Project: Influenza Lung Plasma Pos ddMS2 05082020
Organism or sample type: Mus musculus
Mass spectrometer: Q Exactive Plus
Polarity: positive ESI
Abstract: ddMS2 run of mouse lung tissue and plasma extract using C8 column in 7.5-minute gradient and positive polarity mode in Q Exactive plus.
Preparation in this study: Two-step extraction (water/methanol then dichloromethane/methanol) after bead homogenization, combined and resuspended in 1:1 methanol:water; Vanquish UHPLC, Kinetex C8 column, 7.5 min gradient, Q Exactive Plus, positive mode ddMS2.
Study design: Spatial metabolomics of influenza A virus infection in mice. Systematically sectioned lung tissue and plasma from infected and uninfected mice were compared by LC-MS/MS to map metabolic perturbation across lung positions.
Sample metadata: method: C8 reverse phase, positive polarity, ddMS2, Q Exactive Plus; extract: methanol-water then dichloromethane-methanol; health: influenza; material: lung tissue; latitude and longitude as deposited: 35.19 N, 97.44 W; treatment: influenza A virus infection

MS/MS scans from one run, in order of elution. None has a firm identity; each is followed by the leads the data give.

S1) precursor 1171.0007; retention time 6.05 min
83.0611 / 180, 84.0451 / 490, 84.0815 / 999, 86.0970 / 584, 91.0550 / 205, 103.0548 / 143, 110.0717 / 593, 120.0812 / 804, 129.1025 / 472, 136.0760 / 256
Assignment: Small ions: 120.0812 C8H10N+, 110.0717 C5H8N3+, 103.0548 C8H7+, 91.0550 C7H7+, 86.0970 C5H12N+, 84.0815 C5H10N+, 84.0451 C4H6NO+, 83.0611 C4H7N2+. Possible markers: 120.0812 (phenylalanine immonium), 110.0717 (histidine immonium), 91.0550 (benzyl or tropylium).

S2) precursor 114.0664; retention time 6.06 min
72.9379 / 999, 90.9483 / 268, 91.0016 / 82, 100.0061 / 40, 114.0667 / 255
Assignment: Ion formula probably C4H8N3O+. Some main peaks are unassigned, so the spectrum may be mixed.

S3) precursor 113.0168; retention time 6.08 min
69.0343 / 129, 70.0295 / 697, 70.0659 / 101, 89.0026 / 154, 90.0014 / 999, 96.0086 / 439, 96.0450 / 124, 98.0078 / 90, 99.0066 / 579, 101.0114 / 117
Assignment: No annotation.

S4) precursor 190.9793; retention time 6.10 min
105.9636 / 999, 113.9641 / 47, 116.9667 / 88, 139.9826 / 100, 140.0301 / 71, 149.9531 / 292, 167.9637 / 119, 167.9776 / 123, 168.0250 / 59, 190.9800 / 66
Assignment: Likely inorganic or metal-containing ion. Estimated probability 0.80.

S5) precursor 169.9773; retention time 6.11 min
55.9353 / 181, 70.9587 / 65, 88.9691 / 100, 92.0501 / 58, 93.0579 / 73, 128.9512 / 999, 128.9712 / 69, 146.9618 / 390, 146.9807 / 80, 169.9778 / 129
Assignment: Likely inorganic or metal-containing ion. Estimated probability 0.80.

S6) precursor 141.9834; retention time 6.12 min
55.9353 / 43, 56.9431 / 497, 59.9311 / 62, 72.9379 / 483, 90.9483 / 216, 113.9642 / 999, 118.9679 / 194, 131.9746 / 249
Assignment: Likely inorganic or metal-containing ion. Estimated probability 0.80.

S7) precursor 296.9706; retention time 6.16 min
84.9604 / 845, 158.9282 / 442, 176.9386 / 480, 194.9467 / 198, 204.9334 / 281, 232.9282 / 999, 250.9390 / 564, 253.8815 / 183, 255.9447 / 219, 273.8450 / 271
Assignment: Likely inorganic or metal-containing ion. Estimated probability 0.80.

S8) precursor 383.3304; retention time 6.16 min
67.0550 / 78 [C5H7+], 69.0706 / 93 [C5H9+], 79.0550 / 92 [C6H7+], 81.0707 / 319 [C6H9+], 93.0706 / 90 [C7H9+], 95.0862 / 223 [C7H11+], 107.0864 / 95 [C8H11+], 109.1017 / 125 [C8H13+], 121.1016 / 76 [C9H13+], 383.3310 / 999 [C27H43O+ (precursor)]
Assignment: Tentatively 3,5-cholestadien-7-one, CC(C)CCCC(C)C1CCC2C3C(=O)C=C4C=CCCC4(C)C3CCC12C or a related isomer (C27H42O, [M+H]+). Class: Steroids and steroid derivatives. Estimated probability 0.51.
Structure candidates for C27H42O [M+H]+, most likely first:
- 3,5-cholestadien-7-one, CC(C)CCCC(C)C1CCC2C3C(=O)C=C4C=CCCC4(C)C3CCC12C 0.32
- CC(C)CCCC(C)C1CCC2C3=CC=C4CC(=O)CCC4(C)C3CCC21C 0.20
- CC(C)CCCC(C)C1CCC2C3=CC(=O)C4CC=CCC4(C)C3CCC21C 0.06
- other 0.42

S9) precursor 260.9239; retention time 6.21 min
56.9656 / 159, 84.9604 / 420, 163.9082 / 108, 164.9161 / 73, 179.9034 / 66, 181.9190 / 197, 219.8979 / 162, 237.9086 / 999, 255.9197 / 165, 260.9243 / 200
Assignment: Likely inorganic or metal-containing ion. Estimated probability 0.80.

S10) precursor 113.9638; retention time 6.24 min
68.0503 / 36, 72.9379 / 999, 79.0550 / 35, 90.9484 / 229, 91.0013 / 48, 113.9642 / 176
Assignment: Probably not a sample metabolite as such: iron adduct ion, FeC2H4NO+. Estimated probability 0.97.

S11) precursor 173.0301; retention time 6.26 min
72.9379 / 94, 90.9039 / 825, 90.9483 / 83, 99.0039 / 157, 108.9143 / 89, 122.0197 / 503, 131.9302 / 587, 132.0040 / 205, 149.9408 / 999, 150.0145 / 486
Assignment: Likely inorganic or metal-containing ion. This scan alone may not settle the call. Estimated probability 0.78.

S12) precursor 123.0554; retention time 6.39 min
53.0395 / 8 [C4H5+ (loss of C2H2N2O)], 67.0551 / 15 [C5H7+ (loss of CN2O)], 78.0346 / 8, 79.0185 / 7, 80.0502 / 193 [C5H6N+ (loss of HNCO)], 81.0707 / 14, 95.0498 / 121, 96.0450 / 55 [C5H6NO+ (loss of HCN)], 106.0294 / 14 [C6H4NO+ (loss of NH3)], 123.0557 / 999 [C6H7N2O+ (precursor)]
Assignment: Tentatively Nicotinamide, NC(=O)c1cccnc1 or a related isomer (C6H6N2O, [M+H]+). Class: Pyridines and derivatives. Estimated probability 0.67.
Structure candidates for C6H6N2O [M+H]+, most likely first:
- Nicotinamide, NC(=O)c1cccnc1 0.41
- other 0.59

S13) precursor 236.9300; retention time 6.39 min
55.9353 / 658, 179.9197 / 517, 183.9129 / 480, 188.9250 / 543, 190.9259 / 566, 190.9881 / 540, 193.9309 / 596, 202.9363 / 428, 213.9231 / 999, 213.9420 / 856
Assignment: Likely inorganic or metal-containing ion. Estimated probability 0.80.

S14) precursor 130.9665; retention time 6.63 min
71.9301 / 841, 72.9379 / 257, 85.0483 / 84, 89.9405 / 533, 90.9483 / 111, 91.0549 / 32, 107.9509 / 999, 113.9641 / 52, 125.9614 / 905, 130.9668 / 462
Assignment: Likely inorganic or metal-containing ion. Estimated probability 0.80.

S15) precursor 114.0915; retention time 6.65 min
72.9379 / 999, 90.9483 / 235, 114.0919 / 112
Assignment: Ion formula C6H12NO+; adduct and structure open. Some main peaks are unassigned, so the spectrum may be mixed.

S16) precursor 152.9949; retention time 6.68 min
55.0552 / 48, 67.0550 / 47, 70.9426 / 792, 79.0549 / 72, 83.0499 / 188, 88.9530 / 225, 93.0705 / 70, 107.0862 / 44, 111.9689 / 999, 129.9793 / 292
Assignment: No annotation.

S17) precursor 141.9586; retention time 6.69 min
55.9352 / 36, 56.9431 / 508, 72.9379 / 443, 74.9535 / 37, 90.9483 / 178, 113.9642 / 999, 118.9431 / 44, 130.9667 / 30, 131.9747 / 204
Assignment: Likely inorganic or metal-containing ion. Estimated probability 0.80.

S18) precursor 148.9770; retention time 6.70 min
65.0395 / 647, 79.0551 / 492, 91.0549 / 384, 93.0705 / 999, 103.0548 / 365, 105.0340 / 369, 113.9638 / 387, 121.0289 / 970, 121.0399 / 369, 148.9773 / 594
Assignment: Likely inorganic or metal-containing ion. This scan alone may not settle the call. Estimated probability 0.78.

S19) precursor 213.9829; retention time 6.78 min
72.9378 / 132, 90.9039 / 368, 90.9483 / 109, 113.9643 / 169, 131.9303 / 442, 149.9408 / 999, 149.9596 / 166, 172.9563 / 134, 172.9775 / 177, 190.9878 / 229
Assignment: Likely inorganic or metal-containing ion. Estimated probability 0.80.

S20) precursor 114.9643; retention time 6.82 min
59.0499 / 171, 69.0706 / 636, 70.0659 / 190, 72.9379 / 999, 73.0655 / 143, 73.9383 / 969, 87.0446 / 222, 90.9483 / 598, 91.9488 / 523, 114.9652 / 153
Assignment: Unknown.

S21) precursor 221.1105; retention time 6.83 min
57.0707 / 67 [C4H9+], 67.0550 / 108 [C5H7+], 81.0706 / 127 [C6H9+], 90.0378 / 186 [C3H8NS+], 91.0546 / 54 [C7H7+], 95.0861 / 127 [C7H11+], 105.0701 / 65 [C8H9+ from *c1c(C)cccc1C], 161.0962 / 56, 174.9850 / 58, 221.1113 / 999 [C12H17N2S+ (precursor)]
Assignment: Likely Xylazine, Cc1cccc(C)c1NC1=NCCCS1 (C12H16N2S, [M+H]+). Class: Benzene and substituted derivatives. Estimated probability 0.90.
Structure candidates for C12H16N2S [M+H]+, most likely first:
- Xylazine, Cc1cccc(C)c1NC1=NCCCS1 0.90
- other 0.10

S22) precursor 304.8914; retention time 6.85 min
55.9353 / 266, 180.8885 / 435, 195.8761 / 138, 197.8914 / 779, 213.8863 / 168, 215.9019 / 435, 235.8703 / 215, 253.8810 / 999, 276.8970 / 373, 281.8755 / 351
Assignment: Likely inorganic or metal-containing ion. Estimated probability 0.80.

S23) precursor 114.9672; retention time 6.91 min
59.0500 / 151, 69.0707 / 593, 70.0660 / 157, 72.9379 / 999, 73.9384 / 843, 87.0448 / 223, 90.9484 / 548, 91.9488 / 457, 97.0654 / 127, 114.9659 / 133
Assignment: Not annotated.

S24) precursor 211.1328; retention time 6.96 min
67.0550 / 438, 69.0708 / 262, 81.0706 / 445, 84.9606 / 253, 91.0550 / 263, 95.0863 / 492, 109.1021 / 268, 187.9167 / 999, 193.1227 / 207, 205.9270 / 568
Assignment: Precursor loses H2O to 193.1227. Small ions: 109.1021 C8H13+, 95.0863 C7H11+, 91.0550 C7H7+, 81.0706 C6H9+, 69.0708 C5H9+, 67.0550 C5H7+. Possible markers: 91.0550 (benzyl or tropylium).

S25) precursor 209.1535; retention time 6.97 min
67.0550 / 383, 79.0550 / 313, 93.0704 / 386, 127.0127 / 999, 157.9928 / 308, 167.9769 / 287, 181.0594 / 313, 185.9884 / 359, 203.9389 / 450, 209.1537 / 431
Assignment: Ion formula probably C13H21O2+.

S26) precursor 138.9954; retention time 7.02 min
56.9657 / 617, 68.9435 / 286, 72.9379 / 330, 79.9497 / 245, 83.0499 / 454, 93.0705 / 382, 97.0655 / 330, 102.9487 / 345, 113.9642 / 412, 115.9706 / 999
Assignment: No confident match or formula.

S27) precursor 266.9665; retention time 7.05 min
67.0552 / 74, 81.0704 / 102, 95.0861 / 111, 98.9848 / 334 [H4O4P+], 140.9951 / 999 [C2H6O5P+], 168.9901 / 678 [C3H6O6P+ (loss of H3PO4)], 215.8960 / 69, 220.9073 / 65, 243.8914 / 65, 266.9667 / 86 [C3H9O10P2+ (precursor)]
Assignment: Ion formula probably C3H9O10P2+. This spectrum alone may not be enough to confirm it. Estimated probability 0.78.
Structure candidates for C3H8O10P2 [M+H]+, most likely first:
- 2,3-Bisphosphoglyceric acid, O=C(O)C(COP(=O)(O)O)OP(=O)(O)O 0.31
- 1,3-Bisphosphoglyceric acid, O=C(OP(=O)(O)O)C(O)COP(=O)(O)O 0.24
- phosphono 3-hydroxy-2-phosphonooxypropanoate, O=C(OP(=O)(O)O)C(CO)OP(=O)(O)O 0.06
- (1,2-dihydroxy-3-oxo-3-phosphonooxypropyl)phosphonic acid, O=C(OP(=O)(O)O)C(O)C(O)P(=O)(O)O 0.05
- other 0.34

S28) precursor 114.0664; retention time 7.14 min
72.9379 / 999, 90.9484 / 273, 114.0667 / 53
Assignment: Ion formula probably C4H8N3O+. Some main peaks are unassigned, so the spectrum may be mixed.

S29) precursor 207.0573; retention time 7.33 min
67.0550 / 223 [C5H7+], 71.0865 / 93, 81.0708 / 137 [C6H9+], 95.0863 / 140, 125.0157 / 999 [C7H6Cl+ (loss of C5H6O)], 138.9950 / 240 [C7H4ClO+ (loss of C5H8)], 155.9775 / 110, 179.0627 / 244 [C11H12Cl+ (loss of CO)], 183.9722 / 97, 207.0580 / 627 [C12H12ClO+ (precursor)]
Assignment: Ion formula probably C12H12ClO+. Another ion of the same compound would help confirm this. Estimated probability 0.88.

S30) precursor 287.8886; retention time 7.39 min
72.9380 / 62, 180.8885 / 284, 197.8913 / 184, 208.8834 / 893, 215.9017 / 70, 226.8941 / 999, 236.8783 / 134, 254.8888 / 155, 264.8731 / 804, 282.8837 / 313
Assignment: Likely inorganic or metal-containing ion. Estimated probability 0.80.

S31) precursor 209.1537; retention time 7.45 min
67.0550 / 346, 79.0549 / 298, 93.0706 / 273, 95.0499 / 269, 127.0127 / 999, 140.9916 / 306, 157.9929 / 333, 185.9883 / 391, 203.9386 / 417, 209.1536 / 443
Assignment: Small ions: 95.0499 C6H7O+, 93.0706 C7H9+, 79.0549 C6H7+, 67.0550 C5H7+.

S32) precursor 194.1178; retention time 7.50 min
58.0660 / 238 [C3H8N+], 82.9340 / 63, 107.0498 / 165 [C7H7O+ (loss of C4H9NO)], 135.0445 / 920 [C8H7O2+ (loss of C3H9N)], 141.9707 / 77, 170.9145 / 120, 170.9733 / 107, 188.9251 / 215, 194.1181 / 999 [C11H16NO2+ (precursor)]
Assignment: Tentatively (4-carboxyphenyl)methyl-trimethylazanium, C[N+](C)(C)Cc1ccc(C(=O)O)cc1 or a related isomer (C11H16NO2, [M]+). Estimated probability 0.51.
Structure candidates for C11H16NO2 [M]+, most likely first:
- (4-carboxyphenyl)methyl-trimethylazanium, C[N+](C)(C)Cc1ccc(C(=O)O)cc1 0.38
- (3-carboxyphenyl)methyl-trimethylazanium, C[N+](C)(C)Cc1cccc(C(=O)O)c1 0.03
- other 0.59
